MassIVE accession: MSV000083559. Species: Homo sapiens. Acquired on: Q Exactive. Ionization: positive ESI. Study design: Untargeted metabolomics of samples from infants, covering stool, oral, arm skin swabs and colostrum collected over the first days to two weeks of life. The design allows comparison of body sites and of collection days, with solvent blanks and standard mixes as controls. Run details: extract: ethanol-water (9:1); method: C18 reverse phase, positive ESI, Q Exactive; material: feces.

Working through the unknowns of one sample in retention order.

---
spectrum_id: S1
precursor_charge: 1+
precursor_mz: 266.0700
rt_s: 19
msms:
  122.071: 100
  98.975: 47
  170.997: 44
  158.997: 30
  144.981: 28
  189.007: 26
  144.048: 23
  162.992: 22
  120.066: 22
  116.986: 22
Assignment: Fragments with one fitting formula: 120.066 C4H10NO3+.

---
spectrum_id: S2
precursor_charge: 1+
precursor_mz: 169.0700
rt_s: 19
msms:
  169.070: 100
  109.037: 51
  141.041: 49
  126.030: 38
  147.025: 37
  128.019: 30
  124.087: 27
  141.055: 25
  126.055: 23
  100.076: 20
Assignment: Not annotated.

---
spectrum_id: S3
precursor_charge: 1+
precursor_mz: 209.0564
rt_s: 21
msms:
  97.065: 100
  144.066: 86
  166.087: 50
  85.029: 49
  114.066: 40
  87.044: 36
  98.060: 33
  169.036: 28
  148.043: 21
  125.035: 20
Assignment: Fragments with one fitting formula: 144.066 C6H10NO3+, 125.035 C5H5N2O2+, 87.044 C4H7O2+, 85.029 C4H5O2+.

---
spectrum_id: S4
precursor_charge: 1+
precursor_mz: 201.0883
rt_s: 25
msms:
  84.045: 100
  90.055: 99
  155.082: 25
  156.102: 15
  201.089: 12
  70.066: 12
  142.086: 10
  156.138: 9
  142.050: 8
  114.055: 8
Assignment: Tentative composition C8H13N2O4+. A better scan would help confirm this. Estimated probability 0.84.
Peak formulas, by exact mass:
201.089 precursor
155.082 C7H11N2O2+
142.086 C7H12NO2+
142.050 C6H8NO3+
114.055 C5H8NO2+
90.055 C3H8NO2+
84.045 C4H6NO+
70.066 C4H8N+

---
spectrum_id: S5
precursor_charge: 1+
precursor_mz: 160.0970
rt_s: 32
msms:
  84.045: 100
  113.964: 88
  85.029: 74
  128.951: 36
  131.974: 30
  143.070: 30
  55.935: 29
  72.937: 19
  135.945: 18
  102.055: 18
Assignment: Tentative composition C7H14NO3+. This ion alone may not settle the call. Much of the strong signal is not assigned to this ion.

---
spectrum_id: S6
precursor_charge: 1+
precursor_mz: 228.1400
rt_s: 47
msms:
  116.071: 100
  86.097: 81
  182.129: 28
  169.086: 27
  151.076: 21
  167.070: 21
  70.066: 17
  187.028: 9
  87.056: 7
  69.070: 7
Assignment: Fragments with one fitting formula: 86.097 C5H12N+, 70.066 C4H8N+, 69.070 C5H9+.

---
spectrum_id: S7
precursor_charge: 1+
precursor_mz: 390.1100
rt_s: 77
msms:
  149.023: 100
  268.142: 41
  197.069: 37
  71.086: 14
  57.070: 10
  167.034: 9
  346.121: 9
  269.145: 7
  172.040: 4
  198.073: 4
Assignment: Tentatively CC1(C)SC(C(NC(=O)C(N)c2ccccc2)C(=O)O)NC1C(=O)O or a related isomer (C16H21N3O5S, [M+Na]+). Class: Carboxylic acids and derivatives. Estimated probability 0.67.
Structure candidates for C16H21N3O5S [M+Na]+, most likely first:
67% CC1(C)SC(C(NC(=O)C(N)c2ccccc2)C(=O)O)NC1C(=O)O
33% something else
Peak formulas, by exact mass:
346.121 C15H21N3NaO3S+
268.142 C14H19N3NaO+
197.069 C10H10N2NaO+
167.034 C8H7O4+
149.023 C8H5O3+
71.086 C5H11+
57.070 C4H9+

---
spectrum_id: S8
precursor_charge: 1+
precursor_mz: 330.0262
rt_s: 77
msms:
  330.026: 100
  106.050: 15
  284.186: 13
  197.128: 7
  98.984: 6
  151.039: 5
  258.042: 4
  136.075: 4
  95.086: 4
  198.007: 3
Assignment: Fragments with one fitting formula: 106.050 C3H8NO3+, 95.086 C7H11+.

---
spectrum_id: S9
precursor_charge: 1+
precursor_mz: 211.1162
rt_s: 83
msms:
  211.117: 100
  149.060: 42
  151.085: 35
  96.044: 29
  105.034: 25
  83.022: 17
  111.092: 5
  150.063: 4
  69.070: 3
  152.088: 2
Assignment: Ion C11H16NO3+, likely [M+H]+ of C11H15NO3; structure open. The selected precursor is its M+1 isotope peak. Estimated probability 0.74.

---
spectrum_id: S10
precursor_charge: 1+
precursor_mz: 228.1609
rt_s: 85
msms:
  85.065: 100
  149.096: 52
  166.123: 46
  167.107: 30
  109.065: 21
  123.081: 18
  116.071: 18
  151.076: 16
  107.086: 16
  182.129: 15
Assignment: Tentative composition C12H22NO3+. Estimated probability 0.76.
Peak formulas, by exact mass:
167.107 C10H15O2+
166.123 C10H16NO+
151.076 C9H11O2+
149.096 C10H13O+
123.081 C8H11O+
116.071 C5H10NO2+
109.065 C7H9O+
107.086 C8H11+
85.065 C5H9O+

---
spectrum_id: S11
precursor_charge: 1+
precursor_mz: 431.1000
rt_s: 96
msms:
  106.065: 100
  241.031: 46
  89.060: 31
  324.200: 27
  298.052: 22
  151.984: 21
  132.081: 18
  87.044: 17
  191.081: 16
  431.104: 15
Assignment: Fragments with one fitting formula: 132.081 C9H10N+, 106.065 C7H8N+, 89.060 C4H9O2+, 87.044 C4H7O2+.

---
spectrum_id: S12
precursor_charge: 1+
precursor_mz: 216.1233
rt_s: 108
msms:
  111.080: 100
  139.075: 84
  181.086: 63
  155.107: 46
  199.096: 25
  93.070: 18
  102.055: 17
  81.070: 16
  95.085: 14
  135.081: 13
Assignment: Ion formula C10H18NO4+; adduct and structure open. A better scan would help confirm this. Estimated probability 0.97.
Peak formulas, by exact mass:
199.096 C10H15O4+
181.086 C10H13O3+
155.107 C9H15O2+
139.075 C8H11O2+
135.081 C9H11O+
111.080 C7H11O+
95.085 C7H11+
93.070 C7H9+
81.070 C6H9+

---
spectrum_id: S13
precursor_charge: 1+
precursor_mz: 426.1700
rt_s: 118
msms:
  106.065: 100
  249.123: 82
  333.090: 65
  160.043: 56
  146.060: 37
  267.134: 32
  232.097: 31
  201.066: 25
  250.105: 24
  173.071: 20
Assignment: Tentative composition C19H28N3O6S+. Estimated probability 0.68.
Peak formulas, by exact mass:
333.090 C16H17N2O4S+
267.134 C13H19N2O4+
249.123 C13H17N2O3+
232.097 C13H14NO3+
201.066 C11H9N2O2+
173.071 C10H9N2O+
160.043 C6H10NO2S+
146.060 C9H8NO+
106.065 C7H8N+

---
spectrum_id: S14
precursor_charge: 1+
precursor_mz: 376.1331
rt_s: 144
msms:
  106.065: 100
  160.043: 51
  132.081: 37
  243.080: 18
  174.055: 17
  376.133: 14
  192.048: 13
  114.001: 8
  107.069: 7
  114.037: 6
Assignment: Ion C18H22N3O4S+, likely [M+H]+ of C18H21N3O4S; structure open. Estimated probability 0.76.
Peak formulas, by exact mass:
376.133 precursor
243.080 C10H15N2O3S+
192.048 C10H10NOS+
174.055 C10H8NO2+
160.043 C6H10NO2S+
132.081 C9H10N+
114.037 C5H8NS+
114.001 C4H4NOS+
106.065 C7H8N+

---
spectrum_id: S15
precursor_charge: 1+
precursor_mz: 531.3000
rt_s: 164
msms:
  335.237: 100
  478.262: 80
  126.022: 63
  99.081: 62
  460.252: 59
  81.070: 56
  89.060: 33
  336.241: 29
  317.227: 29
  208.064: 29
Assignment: Fragments with one fitting formula: 89.060 C4H9O2+, 81.070 C6H9+.

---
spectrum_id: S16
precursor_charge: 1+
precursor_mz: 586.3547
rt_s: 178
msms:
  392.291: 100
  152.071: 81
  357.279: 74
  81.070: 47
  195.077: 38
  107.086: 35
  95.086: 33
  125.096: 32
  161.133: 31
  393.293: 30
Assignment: Fragments with one fitting formula: 161.133 C12H17+, 107.086 C8H11+, 95.086 C7H11+, 81.070 C6H9+. Formula candidates: C34H52NO5S+, score 0.13.

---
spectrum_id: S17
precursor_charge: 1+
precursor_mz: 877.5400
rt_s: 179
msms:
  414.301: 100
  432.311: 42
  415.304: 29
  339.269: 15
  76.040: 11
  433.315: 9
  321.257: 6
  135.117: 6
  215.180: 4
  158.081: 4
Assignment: Fragments with one fitting formula: 135.117 C10H15+, 76.040 C2H6NO2+.

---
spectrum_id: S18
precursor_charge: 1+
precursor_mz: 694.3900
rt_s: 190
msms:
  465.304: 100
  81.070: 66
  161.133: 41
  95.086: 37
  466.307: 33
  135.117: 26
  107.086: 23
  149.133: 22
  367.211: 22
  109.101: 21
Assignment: Fragments with one fitting formula: 161.133 C12H17+, 149.133 C11H17+, 135.117 C10H15+, 109.101 C8H13+, 107.086 C8H11+, 95.086 C7H11+, 81.070 C6H9+.

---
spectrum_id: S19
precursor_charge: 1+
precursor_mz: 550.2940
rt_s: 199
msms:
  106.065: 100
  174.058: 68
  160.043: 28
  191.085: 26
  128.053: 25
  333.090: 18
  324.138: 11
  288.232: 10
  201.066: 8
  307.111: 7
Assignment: Fragments with one fitting formula: 106.065 C7H8N+. Formula candidates: C28H44N3O6S+, score 0.09.

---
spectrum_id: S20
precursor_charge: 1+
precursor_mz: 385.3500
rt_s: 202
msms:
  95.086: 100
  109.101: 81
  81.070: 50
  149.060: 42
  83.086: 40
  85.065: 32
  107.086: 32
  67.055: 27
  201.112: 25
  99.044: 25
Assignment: Fragments with one fitting formula: 109.101 C8H13+, 107.086 C8H11+, 95.086 C7H11+, 85.065 C5H9O+, 83.086 C6H11+, 81.070 C6H9+, 67.055 C5H7+.

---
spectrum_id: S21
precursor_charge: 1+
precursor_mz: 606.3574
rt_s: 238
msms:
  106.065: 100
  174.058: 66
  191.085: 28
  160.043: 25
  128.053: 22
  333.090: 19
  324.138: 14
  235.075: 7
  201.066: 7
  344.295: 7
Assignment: Fragments with one fitting formula: 106.065 C7H8N+. Formula candidates: C32H52N3O6S+, score 0.08.

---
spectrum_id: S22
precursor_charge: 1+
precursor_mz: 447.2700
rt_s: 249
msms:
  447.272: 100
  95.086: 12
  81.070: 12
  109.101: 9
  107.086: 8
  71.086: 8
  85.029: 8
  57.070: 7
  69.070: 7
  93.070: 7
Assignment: Tentative composition C24H40NaO6+. This ion alone may not settle the call. Estimated probability 0.61.
Peak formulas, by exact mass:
447.272 precursor
109.101 C8H13+
107.086 C8H11+
95.086 C7H11+
93.070 C7H9+
85.029 C4H5O2+
81.070 C6H9+
71.086 C5H11+
69.070 C5H9+
57.070 C4H9+

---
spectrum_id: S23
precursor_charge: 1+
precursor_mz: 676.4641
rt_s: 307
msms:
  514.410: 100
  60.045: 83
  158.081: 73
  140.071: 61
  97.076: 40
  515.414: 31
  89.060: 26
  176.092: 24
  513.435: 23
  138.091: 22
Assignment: Precursor loses C6H10O5 to 514.410. Fragments with one fitting formula: 97.076 C5H9N2+, 89.060 C4H9O2+, 60.045 C2H6NO+.

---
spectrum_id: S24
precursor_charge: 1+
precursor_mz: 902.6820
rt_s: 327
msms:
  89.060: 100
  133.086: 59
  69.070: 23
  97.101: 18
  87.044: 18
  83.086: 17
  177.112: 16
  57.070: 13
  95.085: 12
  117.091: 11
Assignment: Ion C46H96NO15+, likely [M+NH4]+ of C46H92O15; structure open. Estimated probability 0.76.
Structure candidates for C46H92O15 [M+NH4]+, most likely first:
7% CCCCCCCCC=CCCCCCCCCOCCOCCOCCOCCOCCOCCOCCOCCOCCOCCOCCOCCOCCOCCO (in silico)
6% CCCCCCCCCCCCCCCCCCCC(=O)OCCOCCOCCOCCOCCOCCOCCOCCOCCOCCOCCOCCOCCO
87% something else
Peak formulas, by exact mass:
177.112 C8H17O4+
133.086 C6H13O3+
117.091 C6H13O2+
97.101 C7H13+
95.085 C7H11+
89.060 C4H9O2+
87.044 C4H7O2+
83.086 C6H11+
69.070 C5H9+
57.070 C4H9+

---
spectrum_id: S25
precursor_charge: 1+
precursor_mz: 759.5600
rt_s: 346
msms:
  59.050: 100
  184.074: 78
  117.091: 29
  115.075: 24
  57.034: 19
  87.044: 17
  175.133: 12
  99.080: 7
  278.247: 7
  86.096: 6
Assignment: Fragments with one fitting formula: 87.044 C4H7O2+, 86.096 C5H12N+, 59.050 C3H7O+, 57.034 C3H5O+.

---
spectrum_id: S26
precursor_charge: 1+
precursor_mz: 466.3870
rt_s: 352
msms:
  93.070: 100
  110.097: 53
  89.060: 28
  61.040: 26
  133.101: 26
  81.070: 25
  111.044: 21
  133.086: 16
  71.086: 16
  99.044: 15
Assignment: Tentative composition C28H52NO4+. A better scan would help confirm this. Estimated probability 0.86.
Peak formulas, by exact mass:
133.101 C10H13+
111.044 C6H7O2+
99.044 C5H7O2+
93.070 C7H9+
81.070 C6H9+
71.086 C5H11+

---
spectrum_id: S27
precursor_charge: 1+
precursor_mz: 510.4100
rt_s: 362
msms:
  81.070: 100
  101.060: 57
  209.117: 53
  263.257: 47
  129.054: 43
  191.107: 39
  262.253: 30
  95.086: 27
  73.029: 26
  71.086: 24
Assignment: Fragments with one fitting formula: 95.086 C7H11+, 81.070 C6H9+, 73.029 C3H5O2+, 71.086 C5H11+.

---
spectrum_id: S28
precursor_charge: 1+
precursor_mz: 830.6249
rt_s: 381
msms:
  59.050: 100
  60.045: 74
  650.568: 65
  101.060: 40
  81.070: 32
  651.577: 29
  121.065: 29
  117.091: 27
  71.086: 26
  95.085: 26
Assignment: Fragments with one fitting formula: 95.085 C7H11+, 81.070 C6H9+, 71.086 C5H11+, 60.045 C2H6NO+, 59.050 C3H7O+.

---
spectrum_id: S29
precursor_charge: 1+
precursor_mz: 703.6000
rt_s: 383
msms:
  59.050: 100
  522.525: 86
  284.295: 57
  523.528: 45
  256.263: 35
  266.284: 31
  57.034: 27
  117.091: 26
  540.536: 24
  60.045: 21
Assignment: Fragments with one fitting formula: 60.045 C2H6NO+, 59.050 C3H7O+, 57.034 C3H5O+.

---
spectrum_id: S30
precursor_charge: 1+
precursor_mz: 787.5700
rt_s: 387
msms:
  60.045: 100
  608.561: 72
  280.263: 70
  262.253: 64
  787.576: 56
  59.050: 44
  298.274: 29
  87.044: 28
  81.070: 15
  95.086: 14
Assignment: Fragments with one fitting formula: 95.086 C7H11+, 87.044 C4H7O2+, 81.070 C6H9+, 60.045 C2H6NO+, 59.050 C3H7O+.

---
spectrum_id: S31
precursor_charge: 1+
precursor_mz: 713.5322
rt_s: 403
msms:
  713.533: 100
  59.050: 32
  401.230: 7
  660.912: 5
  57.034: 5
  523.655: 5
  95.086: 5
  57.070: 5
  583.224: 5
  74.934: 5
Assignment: Fragments with one fitting formula: 95.086 C7H11+, 59.050 C3H7O+, 57.070 C4H9+, 57.034 C3H5O+. Formula candidates: C37H78O10P+, score 0.32; C42H74NaO7+, score 0.10.

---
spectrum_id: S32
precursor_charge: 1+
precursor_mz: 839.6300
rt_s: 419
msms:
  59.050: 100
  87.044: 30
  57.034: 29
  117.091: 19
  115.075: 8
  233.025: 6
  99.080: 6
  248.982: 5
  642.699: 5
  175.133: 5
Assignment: Fragments with one fitting formula: 87.044 C4H7O2+, 59.050 C3H7O+, 57.034 C3H5O+.

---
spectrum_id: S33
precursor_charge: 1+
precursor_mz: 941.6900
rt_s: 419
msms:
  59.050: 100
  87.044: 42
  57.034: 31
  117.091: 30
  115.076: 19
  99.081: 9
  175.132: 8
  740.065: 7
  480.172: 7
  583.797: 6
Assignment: Fragments with one fitting formula: 115.076 C6H11O2+, 87.044 C4H7O2+, 59.050 C3H7O+, 57.034 C3H5O+.

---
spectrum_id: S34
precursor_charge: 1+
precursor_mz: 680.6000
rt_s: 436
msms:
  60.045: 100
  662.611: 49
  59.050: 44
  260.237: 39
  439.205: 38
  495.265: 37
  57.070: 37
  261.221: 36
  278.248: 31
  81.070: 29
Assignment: Fragments with one fitting formula: 81.070 C6H9+, 60.045 C2H6NO+, 59.050 C3H7O+, 57.070 C4H9+.

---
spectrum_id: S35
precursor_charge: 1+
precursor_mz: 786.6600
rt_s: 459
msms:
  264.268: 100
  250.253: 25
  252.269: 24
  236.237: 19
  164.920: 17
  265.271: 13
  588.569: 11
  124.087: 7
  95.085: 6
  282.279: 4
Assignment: Fragments with one fitting formula: 124.087 C6H10N3+, 95.085 C7H11+.
